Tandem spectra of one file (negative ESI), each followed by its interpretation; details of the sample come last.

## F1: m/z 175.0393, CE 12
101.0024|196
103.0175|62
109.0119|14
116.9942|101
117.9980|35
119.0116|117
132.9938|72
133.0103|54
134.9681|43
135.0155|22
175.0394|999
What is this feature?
Tentative composition C10H7O3-. A better scan would help confirm this. Observed at 2.8 min.

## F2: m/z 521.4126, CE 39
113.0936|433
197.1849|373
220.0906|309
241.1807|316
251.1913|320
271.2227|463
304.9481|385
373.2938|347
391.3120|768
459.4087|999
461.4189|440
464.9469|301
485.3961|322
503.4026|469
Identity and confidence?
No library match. No confident formula. Precursor loses H2O to 503.4026. Observed at 3.1 min.

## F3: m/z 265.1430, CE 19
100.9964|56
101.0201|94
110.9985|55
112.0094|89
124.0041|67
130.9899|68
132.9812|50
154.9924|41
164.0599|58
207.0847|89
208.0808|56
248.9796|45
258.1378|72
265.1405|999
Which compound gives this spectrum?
Tentative composition C15H21O4-. Observed at 2.4 min.

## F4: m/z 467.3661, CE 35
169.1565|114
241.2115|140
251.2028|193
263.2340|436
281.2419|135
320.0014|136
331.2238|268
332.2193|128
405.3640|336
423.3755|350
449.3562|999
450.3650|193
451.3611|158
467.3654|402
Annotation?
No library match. No confident formula. Precursor loses H2O to 449.3562, CO2 to 423.3755. Observed at 3.3 min.

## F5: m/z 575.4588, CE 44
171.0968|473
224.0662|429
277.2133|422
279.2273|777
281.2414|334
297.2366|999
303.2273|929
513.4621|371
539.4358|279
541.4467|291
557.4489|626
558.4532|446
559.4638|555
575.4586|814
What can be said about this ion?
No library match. No confident formula. Precursor loses H2O to 557.4489, 2 H2O to 539.4358. Observed at 2.4 min.

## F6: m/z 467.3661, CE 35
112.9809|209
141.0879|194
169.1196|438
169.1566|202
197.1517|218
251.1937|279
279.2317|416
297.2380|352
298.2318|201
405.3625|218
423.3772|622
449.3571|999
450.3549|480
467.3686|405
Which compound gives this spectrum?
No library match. No confident formula. Precursor loses H2O to 449.3571, CO2 to 423.3772. Observed at 2.4 min.

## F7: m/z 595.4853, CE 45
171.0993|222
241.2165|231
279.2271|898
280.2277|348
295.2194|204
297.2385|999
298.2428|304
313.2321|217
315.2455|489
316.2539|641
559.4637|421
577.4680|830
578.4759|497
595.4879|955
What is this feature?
Possibly a dimer of the ion at 297.2385. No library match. No confident formula. Precursor loses 2 H2O to 559.4637. Observed at 3.5 min.

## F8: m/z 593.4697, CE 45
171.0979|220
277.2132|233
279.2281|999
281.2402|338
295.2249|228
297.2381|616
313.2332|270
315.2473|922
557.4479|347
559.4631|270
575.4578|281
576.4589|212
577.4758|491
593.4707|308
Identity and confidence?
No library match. No confident formula. Precursor loses H2O to 575.4578, 2 H2O to 557.4479. Observed at 2.7 min.

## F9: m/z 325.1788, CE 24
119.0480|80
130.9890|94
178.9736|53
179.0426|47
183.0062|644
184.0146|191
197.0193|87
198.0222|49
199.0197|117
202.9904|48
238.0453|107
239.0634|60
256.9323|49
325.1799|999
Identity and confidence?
Tentative composition C21H25O3-. Observed at 3.5 min.

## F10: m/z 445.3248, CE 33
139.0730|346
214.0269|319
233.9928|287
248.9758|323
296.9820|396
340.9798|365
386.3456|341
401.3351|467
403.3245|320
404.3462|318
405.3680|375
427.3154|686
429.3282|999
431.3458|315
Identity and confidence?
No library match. Formula candidates: C23H45N2O6- (score 0.78, explains 34%). Top candidate: [M-H]- of C23H46N2O6. Under C23H45N2O6-: peaks explained: 427.3154 C23H43N2O5-, 401.3351 C22H45N2O4-. Precursor loses H2O to 427.3154, CO2 to 401.3351. Observed at 3.4 min.

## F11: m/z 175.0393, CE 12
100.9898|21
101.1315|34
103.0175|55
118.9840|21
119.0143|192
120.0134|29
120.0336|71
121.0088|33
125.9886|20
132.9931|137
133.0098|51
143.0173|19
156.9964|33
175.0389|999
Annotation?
Tentative composition C10H7O3-. A better scan would help confirm this. Observed at 2.4 min.

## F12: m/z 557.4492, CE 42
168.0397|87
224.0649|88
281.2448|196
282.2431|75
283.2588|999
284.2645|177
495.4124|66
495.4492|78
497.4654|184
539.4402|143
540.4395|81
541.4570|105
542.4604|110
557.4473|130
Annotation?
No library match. No confident formula. Precursor loses H2O to 539.4402. Low-mass fragments fit 168.0397 C6H6N3O3-. Observed at 2.4 min.

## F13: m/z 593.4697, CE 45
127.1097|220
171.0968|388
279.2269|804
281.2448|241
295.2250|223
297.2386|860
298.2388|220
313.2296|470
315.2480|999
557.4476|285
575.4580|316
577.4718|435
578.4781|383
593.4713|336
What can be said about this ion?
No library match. No confident formula. Precursor loses H2O to 575.4580, 2 H2O to 557.4476. Observed at 2.4 min.

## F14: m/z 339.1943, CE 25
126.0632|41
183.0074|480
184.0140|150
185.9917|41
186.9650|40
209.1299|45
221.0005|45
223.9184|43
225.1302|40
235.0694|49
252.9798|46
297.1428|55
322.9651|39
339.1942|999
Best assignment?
Tentative composition C22H27O3-. Observed at 3.4 min.

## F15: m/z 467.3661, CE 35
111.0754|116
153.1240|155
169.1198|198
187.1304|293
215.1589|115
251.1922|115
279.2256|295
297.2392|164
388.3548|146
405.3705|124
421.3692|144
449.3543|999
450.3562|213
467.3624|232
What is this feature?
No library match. No confident formula. Precursor loses H2O to 449.3543. Observed at 2.9 min.

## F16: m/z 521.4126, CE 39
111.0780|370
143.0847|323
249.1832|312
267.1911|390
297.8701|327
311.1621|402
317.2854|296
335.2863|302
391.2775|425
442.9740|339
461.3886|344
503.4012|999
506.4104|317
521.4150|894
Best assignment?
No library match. No confident formula. Precursor loses H2O to 503.4012. Low-mass fragments fit 143.0847 C11H11-. Observed at 3.3 min.

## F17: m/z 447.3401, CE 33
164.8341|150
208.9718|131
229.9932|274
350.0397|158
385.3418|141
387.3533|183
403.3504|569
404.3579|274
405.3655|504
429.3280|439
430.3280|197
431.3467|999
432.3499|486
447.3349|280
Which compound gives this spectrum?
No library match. No confident formula. Precursor loses H2O to 429.3280, CO2 to 403.3504. Observed at 2.7 min.

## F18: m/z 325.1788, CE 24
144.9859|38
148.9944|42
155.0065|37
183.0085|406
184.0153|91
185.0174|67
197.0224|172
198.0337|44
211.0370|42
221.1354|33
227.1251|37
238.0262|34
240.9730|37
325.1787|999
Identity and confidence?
Tentative composition C21H25O3-. Observed at 2.9 min.

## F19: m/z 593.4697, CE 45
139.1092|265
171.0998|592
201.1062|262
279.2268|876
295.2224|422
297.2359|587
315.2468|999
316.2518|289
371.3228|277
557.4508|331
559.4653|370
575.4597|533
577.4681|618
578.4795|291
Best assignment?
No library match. No confident formula. Precursor loses H2O to 575.4597. Observed at 3.2 min.

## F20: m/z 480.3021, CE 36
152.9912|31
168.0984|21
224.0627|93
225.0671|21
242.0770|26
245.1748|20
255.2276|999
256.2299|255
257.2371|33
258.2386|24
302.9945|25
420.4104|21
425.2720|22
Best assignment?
Tentative composition C23H47NO7P-. Some main peaks are unassigned, so the spectrum may be mixed. Observed at 2.7 min.

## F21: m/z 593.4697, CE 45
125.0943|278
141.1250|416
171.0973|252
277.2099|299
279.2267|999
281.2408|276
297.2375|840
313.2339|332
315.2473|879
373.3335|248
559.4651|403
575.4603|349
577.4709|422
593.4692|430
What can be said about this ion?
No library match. No confident formula. Precursor loses H2O to 575.4603. Observed at 3.0 min.

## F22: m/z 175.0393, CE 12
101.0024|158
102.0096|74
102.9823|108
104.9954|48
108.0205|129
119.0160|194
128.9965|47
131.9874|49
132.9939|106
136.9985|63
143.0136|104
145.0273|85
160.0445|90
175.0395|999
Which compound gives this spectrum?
Tentative composition C10H7O3-. A better scan would help confirm this. Observed at 2.6 min.

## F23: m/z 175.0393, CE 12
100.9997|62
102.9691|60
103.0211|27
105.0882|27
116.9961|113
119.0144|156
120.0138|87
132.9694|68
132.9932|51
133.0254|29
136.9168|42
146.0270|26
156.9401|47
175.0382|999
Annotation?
Tentative composition C10H7O3-. A better scan would help confirm this. Observed at 3.2 min.

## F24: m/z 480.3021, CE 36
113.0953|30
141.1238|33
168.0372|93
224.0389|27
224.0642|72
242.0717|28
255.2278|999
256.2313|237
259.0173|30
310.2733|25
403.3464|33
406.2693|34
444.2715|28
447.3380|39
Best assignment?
Tentative composition C23H47NO7P-. Some main peaks are unassigned, so the spectrum may be mixed. Observed at 2.8 min.

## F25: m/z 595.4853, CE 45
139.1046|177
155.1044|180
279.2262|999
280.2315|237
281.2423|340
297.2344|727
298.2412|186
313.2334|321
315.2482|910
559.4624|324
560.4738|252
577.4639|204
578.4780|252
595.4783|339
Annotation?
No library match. No confident formula. Precursor loses 2 H2O to 559.4624. Observed at 2.4 min.

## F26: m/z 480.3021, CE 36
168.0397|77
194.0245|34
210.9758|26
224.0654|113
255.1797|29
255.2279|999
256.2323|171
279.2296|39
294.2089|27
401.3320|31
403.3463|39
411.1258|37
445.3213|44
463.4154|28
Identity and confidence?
Tentative composition C30H43NO2P-. May be an in-source fragment. Some main peaks are unassigned, so the spectrum may be mixed. Observed at 3.2 min.

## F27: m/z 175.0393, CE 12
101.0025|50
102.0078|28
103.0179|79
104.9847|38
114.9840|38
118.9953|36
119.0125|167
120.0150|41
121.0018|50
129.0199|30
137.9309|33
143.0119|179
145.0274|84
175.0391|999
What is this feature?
Tentative composition C10H7O3-. Observed at 3.0 min.
Peaks:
- 145.0274: C9H5O2- (CH2O lost)
- 175.0391: C10H7O3- (precursor)

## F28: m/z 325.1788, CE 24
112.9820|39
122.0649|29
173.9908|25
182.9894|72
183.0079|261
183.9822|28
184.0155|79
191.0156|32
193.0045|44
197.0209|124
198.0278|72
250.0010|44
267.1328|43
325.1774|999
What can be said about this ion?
Tentative composition C21H25O3-. Observed at 3.3 min.

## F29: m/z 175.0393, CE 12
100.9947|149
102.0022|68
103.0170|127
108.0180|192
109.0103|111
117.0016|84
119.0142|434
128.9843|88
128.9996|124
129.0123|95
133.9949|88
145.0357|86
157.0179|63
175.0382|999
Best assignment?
Tentative composition C10H7O3-. A better scan would help confirm this. Observed at 2.3 min.

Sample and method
Source: Homo sapiens
MS platform: Agilent 6550 QTOF
Material: follicular fluid
Method: HILIC negative mode
Run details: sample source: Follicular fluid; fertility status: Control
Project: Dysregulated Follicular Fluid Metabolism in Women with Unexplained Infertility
